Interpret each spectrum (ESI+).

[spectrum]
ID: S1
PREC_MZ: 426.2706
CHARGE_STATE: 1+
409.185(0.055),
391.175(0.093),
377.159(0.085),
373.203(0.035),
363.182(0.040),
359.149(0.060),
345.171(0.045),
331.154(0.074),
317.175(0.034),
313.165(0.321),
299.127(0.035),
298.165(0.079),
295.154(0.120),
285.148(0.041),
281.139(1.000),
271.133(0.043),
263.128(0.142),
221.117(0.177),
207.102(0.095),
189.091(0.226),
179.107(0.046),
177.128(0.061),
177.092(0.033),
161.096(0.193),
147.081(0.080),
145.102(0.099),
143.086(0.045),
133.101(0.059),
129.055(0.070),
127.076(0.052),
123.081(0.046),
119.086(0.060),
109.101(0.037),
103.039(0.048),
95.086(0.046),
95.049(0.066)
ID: By mass alone: 145.102 C11H13+, 133.101 C10H13+, 129.055 C6H9O3+, 127.076 C7H11O2+, 119.086 C9H11+, 95.049 C6H7O+. Observed at 7.6 min.

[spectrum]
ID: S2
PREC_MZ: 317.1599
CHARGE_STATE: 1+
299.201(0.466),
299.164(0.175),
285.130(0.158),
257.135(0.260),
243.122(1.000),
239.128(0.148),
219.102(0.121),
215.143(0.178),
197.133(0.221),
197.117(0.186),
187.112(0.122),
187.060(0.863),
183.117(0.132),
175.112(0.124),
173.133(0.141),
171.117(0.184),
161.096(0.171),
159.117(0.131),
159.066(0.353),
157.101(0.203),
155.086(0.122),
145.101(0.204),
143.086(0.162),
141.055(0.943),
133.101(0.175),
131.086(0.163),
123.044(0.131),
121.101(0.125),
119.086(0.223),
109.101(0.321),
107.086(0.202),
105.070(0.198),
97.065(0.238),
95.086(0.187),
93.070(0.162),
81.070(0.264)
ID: By mass alone: 159.066 C7H11O4+, 141.055 C7H9O3+, 133.101 C10H13+, 123.044 C7H7O2+, 121.101 C9H13+, 119.086 C9H11+, 109.101 C8H13+, 107.086 C8H11+, 105.070 C8H9+, 97.065 C6H9O+, 95.086 C7H11+, 93.070 C7H9+, 81.070 C6H9+. Observed at 7.7 min.

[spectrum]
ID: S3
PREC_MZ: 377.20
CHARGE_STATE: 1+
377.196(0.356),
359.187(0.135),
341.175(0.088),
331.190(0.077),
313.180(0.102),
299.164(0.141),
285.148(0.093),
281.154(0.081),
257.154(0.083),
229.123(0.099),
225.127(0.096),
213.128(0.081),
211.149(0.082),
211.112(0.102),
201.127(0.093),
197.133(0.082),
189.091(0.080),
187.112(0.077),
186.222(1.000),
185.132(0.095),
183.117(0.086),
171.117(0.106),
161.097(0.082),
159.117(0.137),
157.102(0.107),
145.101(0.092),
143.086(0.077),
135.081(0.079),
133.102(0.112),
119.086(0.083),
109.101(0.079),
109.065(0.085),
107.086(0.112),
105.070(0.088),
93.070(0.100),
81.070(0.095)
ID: By mass alone: 171.117 C13H15+, 159.117 C12H15+, 157.102 C12H13+, 145.101 C11H13+, 143.086 C11H11+, 135.081 C9H11O+, 133.102 C10H13+, 119.086 C9H11+, 109.101 C8H13+, 109.065 C7H9O+, 107.086 C8H11+, 105.070 C8H9+, 93.070 C7H9+, 81.070 C6H9+. Observed at 7.8 min.

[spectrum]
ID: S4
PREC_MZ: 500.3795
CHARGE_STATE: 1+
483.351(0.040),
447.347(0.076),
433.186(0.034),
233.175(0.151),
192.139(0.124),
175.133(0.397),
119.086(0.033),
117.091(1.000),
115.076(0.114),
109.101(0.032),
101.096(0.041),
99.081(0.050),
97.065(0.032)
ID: By mass alone: 117.091 C6H13O2+, 115.076 C6H11O2+, 99.081 C6H11O+. Observed at 7.8 min.

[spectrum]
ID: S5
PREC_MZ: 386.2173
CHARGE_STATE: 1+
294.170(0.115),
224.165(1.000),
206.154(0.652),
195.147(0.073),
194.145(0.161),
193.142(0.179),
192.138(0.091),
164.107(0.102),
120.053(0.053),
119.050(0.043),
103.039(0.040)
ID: By mass alone: 164.107 C10H14NO+. Observed at 7.8 min.

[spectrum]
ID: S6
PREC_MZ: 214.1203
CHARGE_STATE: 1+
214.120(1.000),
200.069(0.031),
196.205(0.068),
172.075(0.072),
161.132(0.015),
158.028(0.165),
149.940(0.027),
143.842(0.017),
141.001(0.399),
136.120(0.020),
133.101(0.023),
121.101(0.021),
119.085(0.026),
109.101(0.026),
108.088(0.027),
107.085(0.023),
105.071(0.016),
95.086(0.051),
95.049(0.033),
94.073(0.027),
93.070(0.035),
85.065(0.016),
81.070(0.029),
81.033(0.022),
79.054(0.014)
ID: By mass alone: 133.101 C10H13+, 121.101 C9H13+, 119.085 C9H11+, 109.101 C8H13+, 107.085 C8H11+, 95.086 C7H11+, 95.049 C6H7O+, 93.070 C7H9+, 81.070 C6H9+, 81.033 C5H5O+. Observed at 7.8 min.

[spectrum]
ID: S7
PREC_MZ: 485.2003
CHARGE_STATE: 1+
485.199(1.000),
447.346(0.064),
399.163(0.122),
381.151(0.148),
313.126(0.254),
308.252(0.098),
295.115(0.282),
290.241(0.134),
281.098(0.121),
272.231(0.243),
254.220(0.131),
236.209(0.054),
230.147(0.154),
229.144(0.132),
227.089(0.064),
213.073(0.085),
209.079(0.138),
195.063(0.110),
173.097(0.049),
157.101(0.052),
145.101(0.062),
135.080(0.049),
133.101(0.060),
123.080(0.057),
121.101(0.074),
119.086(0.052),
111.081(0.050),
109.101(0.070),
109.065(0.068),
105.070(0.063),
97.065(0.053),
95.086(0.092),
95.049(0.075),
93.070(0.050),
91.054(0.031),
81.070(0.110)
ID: By mass alone: 157.101 C12H13+, 145.101 C11H13+, 135.080 C9H11O+, 133.101 C10H13+, 123.080 C8H11O+, 121.101 C9H13+, 119.086 C9H11+, 111.081 C7H11O+, 109.101 C8H13+, 109.065 C7H9O+, 105.070 C8H9+, 97.065 C6H9O+, 95.086 C7H11+, 95.049 C6H7O+, 93.070 C7H9+, 91.054 C7H7+, 81.070 C6H9+. Observed at 7.8 min.

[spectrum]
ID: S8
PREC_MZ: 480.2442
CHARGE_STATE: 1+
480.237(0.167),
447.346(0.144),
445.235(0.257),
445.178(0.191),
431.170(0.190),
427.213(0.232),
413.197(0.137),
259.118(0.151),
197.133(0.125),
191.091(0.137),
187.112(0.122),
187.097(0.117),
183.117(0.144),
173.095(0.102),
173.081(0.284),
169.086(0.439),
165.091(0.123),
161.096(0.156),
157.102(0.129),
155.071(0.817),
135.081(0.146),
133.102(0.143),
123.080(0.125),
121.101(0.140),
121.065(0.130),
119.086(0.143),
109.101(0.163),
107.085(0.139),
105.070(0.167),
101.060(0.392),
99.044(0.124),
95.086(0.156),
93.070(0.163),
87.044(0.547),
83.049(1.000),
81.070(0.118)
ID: By mass alone: 173.081 C8H13O4+, 157.102 C12H13+, 155.071 C8H11O3+, 135.081 C9H11O+, 133.102 C10H13+, 123.080 C8H11O+, 121.101 C9H13+, 121.065 C8H9O+, 119.086 C9H11+, 109.101 C8H13+, 107.085 C8H11+, 105.070 C8H9+, 101.060 C5H9O2+, 99.044 C5H7O2+, 95.086 C7H11+, 93.070 C7H9+, 87.044 C4H7O2+, 83.049 C5H7O+, 81.070 C6H9+. Observed at 7.8 min.

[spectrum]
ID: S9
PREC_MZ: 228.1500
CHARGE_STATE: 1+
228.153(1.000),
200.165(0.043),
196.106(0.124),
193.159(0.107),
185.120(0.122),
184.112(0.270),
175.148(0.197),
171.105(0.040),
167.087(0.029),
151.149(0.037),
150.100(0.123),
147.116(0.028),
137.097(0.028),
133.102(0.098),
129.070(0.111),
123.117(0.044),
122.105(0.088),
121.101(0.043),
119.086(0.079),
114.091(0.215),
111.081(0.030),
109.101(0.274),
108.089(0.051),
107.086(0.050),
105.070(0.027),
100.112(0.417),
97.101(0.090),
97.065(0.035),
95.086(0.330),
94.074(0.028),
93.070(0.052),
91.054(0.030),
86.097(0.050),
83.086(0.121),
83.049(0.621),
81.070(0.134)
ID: By mass alone: 151.149 C11H19+, 133.102 C10H13+, 129.070 C10H9+, 123.117 C9H15+, 121.101 C9H13+, 119.086 C9H11+, 109.101 C8H13+, 107.086 C8H11+, 100.112 C6H14N+, 97.101 C7H13+, 95.086 C7H11+, 93.070 C7H9+, 86.097 C5H12N+, 83.086 C6H11+, 81.070 C6H9+. Observed at 7.9 min.

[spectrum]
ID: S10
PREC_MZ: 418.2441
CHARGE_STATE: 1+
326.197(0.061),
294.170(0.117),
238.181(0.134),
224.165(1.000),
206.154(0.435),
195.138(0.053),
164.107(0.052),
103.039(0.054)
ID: By mass alone: 164.107 C10H14NO+, 103.039 C4H7O3+. Observed at 7.9 min.

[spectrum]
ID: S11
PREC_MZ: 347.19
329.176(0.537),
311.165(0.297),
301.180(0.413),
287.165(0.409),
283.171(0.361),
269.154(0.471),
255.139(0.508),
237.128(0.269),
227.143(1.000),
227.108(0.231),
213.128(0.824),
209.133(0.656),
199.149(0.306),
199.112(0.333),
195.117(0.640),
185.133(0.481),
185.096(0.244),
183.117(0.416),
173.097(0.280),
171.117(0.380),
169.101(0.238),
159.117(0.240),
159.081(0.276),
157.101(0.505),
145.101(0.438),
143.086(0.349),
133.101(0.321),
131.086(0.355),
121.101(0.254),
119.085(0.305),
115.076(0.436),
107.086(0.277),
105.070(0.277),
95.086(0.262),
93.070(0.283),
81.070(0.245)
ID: By mass alone: 171.117 C13H15+, 169.101 C13H13+, 159.117 C12H15+, 157.101 C12H13+, 145.101 C11H13+, 143.086 C11H11+, 133.101 C10H13+, 131.086 C10H11+, 121.101 C9H13+, 119.085 C9H11+, 115.076 C6H11O2+, 107.086 C8H11+, 105.070 C8H9+, 95.086 C7H11+, 93.070 C7H9+, 81.070 C6H9+. Observed at 7.9 min.

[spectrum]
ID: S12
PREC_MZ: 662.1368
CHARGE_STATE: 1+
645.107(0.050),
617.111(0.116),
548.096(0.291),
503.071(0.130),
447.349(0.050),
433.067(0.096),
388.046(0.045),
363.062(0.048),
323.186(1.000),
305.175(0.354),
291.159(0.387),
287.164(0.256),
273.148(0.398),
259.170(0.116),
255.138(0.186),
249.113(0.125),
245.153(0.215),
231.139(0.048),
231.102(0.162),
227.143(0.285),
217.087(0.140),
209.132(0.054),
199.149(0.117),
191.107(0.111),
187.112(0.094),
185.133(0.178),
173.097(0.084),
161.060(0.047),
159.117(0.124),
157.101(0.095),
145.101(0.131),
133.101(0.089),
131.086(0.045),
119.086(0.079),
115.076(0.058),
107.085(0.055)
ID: By mass alone: 159.117 C12H15+, 157.101 C12H13+, 145.101 C11H13+, 133.101 C10H13+, 119.086 C9H11+, 115.076 C6H11O2+, 107.085 C8H11+. Observed at 7.9 min.

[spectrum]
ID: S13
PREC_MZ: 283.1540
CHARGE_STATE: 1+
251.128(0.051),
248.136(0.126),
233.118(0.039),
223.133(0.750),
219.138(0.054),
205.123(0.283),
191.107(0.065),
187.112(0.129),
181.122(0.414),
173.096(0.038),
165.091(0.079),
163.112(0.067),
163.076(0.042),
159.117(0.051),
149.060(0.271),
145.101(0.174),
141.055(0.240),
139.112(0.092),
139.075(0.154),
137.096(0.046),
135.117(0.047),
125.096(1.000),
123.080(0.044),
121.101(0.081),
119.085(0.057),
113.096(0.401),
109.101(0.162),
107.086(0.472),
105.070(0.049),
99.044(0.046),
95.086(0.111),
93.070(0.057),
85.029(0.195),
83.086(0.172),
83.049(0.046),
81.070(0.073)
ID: By mass alone: 165.091 C10H13O2+, 163.112 C11H15O+, 159.117 C12H15+, 145.101 C11H13+, 141.055 C7H9O3+, 139.112 C9H15O+, 125.096 C8H13O+, 121.101 C9H13+, 119.085 C9H11+, 113.096 C7H13O+, 109.101 C8H13+, 107.086 C8H11+, 95.086 C7H11+, 93.070 C7H9+, 85.029 C4H5O2+, 83.086 C6H11+, 81.070 C6H9+. Observed at 7.9 min.

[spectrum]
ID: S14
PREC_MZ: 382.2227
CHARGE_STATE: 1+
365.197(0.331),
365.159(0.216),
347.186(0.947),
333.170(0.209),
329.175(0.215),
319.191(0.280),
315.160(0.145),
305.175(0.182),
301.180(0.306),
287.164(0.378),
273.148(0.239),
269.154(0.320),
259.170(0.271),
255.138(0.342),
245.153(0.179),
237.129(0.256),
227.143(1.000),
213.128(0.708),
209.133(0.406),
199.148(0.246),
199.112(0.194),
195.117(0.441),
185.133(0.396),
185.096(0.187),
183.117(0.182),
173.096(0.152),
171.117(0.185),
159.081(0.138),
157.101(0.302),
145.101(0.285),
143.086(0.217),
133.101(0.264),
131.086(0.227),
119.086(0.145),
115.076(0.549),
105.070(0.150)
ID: By mass alone: 171.117 C13H15+, 157.101 C12H13+, 145.101 C11H13+, 143.086 C11H11+, 133.101 C10H13+, 131.086 C10H11+, 119.086 C9H11+, 115.076 C6H11O2+, 105.070 C8H9+. Observed at 7.9 min.

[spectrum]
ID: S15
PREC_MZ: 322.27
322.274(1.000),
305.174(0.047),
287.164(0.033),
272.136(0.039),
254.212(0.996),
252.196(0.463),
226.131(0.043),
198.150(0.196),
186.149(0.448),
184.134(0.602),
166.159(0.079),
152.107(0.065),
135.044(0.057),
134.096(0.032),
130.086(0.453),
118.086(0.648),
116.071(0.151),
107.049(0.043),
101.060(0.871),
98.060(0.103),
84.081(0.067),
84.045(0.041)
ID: By mass alone: 130.086 C6H12NO2+, 118.086 C5H12NO2+, 116.071 C5H10NO2+, 101.060 C5H9O2+, 98.060 C5H8NO+, 84.081 C5H10N+. Observed at 8.0 min.

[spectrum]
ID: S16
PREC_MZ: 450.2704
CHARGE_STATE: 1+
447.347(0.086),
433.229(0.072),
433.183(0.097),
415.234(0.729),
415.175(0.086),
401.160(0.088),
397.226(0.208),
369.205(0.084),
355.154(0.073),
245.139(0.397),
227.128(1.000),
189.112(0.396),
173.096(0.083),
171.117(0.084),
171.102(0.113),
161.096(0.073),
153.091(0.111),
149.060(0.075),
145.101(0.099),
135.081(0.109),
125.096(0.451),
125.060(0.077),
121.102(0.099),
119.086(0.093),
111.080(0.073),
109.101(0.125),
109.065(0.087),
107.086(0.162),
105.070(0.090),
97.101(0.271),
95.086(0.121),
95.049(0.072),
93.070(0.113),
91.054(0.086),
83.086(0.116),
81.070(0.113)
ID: By mass alone: 171.117 C13H15+, 171.102 C9H15O3+, 145.101 C11H13+, 135.081 C9H11O+, 125.096 C8H13O+, 125.060 C7H9O2+, 121.102 C9H13+, 119.086 C9H11+, 111.080 C7H11O+, 109.101 C8H13+, 109.065 C7H9O+, 107.086 C8H11+, 105.070 C8H9+, 97.101 C7H13+, 95.086 C7H11+, 95.049 C6H7O+, 93.070 C7H9+, 91.054 C7H7+, 83.086 C6H11+, 81.070 C6H9+. Observed at 8.0 min.

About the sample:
Source given for the study: environmental samples
Instrument: Q Exactive
Sample: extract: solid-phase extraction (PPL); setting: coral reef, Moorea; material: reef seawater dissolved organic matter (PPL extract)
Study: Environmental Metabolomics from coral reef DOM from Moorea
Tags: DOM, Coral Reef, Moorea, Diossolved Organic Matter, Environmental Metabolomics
